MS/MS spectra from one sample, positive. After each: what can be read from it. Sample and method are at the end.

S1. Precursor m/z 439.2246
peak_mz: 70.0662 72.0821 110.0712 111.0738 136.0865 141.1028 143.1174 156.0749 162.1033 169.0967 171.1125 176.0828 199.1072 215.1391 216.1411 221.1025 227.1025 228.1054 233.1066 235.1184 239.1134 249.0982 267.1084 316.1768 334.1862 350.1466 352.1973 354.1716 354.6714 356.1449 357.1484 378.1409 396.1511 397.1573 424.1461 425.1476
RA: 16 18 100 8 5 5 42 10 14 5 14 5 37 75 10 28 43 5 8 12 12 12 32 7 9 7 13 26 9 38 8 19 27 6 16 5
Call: By mass alone: 171.1125 C8H15N2O2+, 141.1028 C7H13N2O+, 136.0865 C7H10N3+, 110.0712 C5H8N3+. No confident formula. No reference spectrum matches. RT 139 s.

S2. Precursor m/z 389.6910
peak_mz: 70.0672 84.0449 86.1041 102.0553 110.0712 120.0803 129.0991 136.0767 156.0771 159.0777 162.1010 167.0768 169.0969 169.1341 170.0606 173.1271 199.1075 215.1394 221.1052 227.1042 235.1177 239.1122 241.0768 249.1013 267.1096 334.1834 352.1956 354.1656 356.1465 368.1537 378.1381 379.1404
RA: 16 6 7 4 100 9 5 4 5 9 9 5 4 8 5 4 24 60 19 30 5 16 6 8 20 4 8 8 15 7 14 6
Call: By mass alone: 169.1341 C9H17N2O+, 110.0712 C5H8N3+, 84.0449 C4H6NO+. No confident formula. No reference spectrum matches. RT 55 s.

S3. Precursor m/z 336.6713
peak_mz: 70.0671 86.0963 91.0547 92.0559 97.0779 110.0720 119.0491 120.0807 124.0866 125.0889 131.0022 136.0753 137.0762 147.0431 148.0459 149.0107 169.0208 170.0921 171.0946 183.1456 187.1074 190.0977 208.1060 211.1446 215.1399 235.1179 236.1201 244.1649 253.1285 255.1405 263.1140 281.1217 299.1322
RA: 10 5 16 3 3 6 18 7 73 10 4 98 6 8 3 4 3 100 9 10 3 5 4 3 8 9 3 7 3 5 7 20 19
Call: By mass alone: 136.0753 C8H10NO+, 124.0866 C6H10N3+, 91.0547 C7H7+. No confident formula. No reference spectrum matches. RT 138 s.

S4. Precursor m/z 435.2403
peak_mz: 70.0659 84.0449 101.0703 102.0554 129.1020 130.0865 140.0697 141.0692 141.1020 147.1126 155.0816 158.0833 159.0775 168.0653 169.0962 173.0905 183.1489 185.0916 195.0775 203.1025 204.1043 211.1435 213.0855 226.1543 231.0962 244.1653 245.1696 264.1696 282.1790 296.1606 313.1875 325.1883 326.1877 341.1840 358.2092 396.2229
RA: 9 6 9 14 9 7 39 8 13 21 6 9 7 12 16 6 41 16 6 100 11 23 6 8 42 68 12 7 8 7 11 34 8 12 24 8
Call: Likely magnesium adduct ion: MgC15H38N3O8Na+. RT 138 s.

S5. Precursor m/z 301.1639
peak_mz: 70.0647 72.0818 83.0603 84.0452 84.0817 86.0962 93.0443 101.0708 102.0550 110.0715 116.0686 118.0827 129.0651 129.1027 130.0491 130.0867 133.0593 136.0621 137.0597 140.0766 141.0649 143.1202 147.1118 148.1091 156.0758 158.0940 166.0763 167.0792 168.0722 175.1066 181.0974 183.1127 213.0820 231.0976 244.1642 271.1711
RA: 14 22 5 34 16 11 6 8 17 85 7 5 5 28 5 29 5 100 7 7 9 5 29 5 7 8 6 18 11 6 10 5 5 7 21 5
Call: By mass alone: 130.0867 C6H12NO2+, 110.0715 C5H8N3+, 102.0550 C4H8NO2+, 101.0708 C4H9N2O+, 93.0443 C5H5N2+, 86.0962 C5H12N+, 83.0603 C4H7N2+, 70.0647 C4H8N+. No confident formula. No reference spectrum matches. RT 25 s.

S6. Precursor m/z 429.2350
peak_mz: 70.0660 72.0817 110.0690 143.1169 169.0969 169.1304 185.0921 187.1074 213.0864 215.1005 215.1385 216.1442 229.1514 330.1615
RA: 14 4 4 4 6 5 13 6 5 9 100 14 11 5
assignment: [C4H8N+] [C4H10N+] - - [C8H13N2O2+] - [C8H13N2O3+] [C8H15N2O3+] [C9H13N2O4+] - [C10H19N2O3+] - - -
Call: Ion C19H33N4O7+, likely [M+H]+ of C19H32N4O7; structure open. Class: Polypeptides. A better scan would help confirm this. RT 110 s.
Chance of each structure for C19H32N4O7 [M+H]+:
- 15% CC(C)C(N)C(=O)NC(CC(=O)O)C(=O)N1CCCC1C(=O)NC(C(=O)O)C(C)C (in silico)
- 85% something else

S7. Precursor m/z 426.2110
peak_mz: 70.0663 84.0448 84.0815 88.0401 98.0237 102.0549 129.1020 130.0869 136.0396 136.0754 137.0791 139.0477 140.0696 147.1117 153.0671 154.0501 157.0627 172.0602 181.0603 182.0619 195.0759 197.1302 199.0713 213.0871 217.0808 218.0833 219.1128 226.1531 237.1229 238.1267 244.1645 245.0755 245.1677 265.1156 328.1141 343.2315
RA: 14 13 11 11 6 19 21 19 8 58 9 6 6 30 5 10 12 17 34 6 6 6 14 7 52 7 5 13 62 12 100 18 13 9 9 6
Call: By mass alone: 154.0501 C7H8NO3+, 136.0754 C8H10NO+, 102.0549 C4H8NO2+, 98.0237 C4H4NO2+, 84.0448 C4H6NO+. No confident formula. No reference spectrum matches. RT 149 s.

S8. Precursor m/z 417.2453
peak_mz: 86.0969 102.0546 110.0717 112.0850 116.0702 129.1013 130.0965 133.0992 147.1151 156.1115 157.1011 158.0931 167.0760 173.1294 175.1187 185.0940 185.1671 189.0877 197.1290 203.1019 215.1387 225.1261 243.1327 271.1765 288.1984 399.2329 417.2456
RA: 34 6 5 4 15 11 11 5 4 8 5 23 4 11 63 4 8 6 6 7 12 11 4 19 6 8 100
assignment: [C5H12N+] [C4H8NO2+] [C5H8N3+] - [C5H10NO2+] - - - - - [C12H13+] [C6H12N3O2+] - - [C6H15N4O2+] - - - [C10H17N2O2+] [C8H15N2O4+] [C10H19N2O3+] [C14H15N3+•] - [C12H23N4O3+] - - [precursor]
Call: Ion C17H33N6O6+, likely [M+H]+ of C17H32N6O6; structure open. Class: Polypeptides. RT 54 s.

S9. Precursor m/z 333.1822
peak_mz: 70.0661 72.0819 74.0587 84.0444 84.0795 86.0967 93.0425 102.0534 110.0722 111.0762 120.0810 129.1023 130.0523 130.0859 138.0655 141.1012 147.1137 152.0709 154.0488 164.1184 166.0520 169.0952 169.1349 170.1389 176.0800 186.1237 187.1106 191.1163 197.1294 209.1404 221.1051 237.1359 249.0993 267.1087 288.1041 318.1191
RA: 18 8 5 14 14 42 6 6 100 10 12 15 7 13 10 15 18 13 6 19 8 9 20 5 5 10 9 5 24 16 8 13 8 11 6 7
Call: By mass alone: 164.1184 C9H14N3+, 152.0709 C8H10NO2+, 130.0859 C6H12NO2+, 86.0967 C5H12N+, 84.0444 C4H6NO+. No confident formula. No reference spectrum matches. RT 54 s.

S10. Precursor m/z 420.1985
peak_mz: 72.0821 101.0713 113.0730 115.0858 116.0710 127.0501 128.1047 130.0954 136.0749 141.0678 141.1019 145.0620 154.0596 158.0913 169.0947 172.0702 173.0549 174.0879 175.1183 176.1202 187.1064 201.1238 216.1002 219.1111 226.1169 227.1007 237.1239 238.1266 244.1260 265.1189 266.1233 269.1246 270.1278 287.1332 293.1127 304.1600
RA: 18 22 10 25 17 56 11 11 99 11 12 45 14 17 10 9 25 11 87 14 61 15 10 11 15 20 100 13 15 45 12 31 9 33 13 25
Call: By mass alone: 173.0549 C6H9N2O4+, 141.1019 C7H13N2O+, 127.0501 C5H7N2O2+, 116.0710 C5H10NO2+, 101.0713 C4H9N2O+. No confident formula. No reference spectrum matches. RT 62 s.

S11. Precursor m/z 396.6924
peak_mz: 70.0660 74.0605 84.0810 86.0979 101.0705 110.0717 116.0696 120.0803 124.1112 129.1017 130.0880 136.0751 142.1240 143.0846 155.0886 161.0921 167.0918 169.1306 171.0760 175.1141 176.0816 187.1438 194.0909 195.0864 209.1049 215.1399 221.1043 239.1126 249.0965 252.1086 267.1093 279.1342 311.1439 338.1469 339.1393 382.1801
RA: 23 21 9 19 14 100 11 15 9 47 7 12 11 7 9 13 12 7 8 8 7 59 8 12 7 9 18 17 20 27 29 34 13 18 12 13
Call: By mass alone: 171.0760 C7H11N2O3+, 161.0921 C6H13N2O3+, 101.0705 C4H9N2O+, 84.0810 C5H10N+, 74.0605 C3H8NO+. No confident formula. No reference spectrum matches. RT 143 s.

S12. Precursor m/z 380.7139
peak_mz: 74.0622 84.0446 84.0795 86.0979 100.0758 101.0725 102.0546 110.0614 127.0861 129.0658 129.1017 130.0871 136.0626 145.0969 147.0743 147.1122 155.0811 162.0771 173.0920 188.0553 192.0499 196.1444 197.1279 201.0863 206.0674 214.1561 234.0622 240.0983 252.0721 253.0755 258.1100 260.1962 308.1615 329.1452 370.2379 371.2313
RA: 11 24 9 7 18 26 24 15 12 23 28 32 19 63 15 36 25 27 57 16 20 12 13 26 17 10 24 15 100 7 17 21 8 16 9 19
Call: By mass alone: 173.0920 C7H13N2O3+, 162.0771 C7H8N5+, 155.0811 C7H11N2O2+, 147.1122 C6H15N2O2+, 145.0969 C6H13N2O2+, 129.0658 C5H9N2O2+, 102.0546 C4H8NO2+, 100.0758 C5H10NO+, 84.0446 C4H6NO+. No confident formula. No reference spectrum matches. RT 44 s.

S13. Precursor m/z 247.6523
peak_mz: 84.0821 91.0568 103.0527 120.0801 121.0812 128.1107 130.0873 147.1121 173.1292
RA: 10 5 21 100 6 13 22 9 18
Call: No confident formula. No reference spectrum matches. RT 95 s.

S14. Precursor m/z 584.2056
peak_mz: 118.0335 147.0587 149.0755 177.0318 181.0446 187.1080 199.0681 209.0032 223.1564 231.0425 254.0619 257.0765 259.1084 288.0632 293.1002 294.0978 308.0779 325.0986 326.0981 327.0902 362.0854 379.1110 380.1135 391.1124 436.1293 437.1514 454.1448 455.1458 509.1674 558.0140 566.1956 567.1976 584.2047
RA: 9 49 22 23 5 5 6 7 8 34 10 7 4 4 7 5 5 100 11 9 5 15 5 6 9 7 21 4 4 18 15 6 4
assignment: - [C5H11N2OS+] - - [C4H9N2O6+] [C8H15N2O3+] - [C4H5N2O8+] - - - - [C14H15N2O3+] - - - - - - [C15H19O6S+] [C9H20N3O10S+] [C13H23N4O5S2+] - [C10H23N4O10S+] - - [C20H28N3O5S2+] - - - [C21H36N5O9S2+] - [precursor]
Call: Best ion formula, uncertain: C21H38N5O10S2+. RT 107 s.

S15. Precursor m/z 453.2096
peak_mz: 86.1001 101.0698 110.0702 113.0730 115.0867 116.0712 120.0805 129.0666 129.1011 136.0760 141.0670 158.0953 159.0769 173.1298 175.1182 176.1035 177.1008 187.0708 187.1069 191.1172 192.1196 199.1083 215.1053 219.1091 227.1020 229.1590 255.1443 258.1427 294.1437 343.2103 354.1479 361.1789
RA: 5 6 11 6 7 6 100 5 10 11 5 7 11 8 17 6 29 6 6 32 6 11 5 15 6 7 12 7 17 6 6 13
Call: By mass alone: 159.0769 C6H11N2O3+, 136.0760 C8H10NO+, 116.0712 C5H10NO2+, 115.0867 C5H11N2O+. No confident formula. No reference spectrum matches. RT 146 s.

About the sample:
Organism or sample type: Mus musculus
Instrument: impact
Study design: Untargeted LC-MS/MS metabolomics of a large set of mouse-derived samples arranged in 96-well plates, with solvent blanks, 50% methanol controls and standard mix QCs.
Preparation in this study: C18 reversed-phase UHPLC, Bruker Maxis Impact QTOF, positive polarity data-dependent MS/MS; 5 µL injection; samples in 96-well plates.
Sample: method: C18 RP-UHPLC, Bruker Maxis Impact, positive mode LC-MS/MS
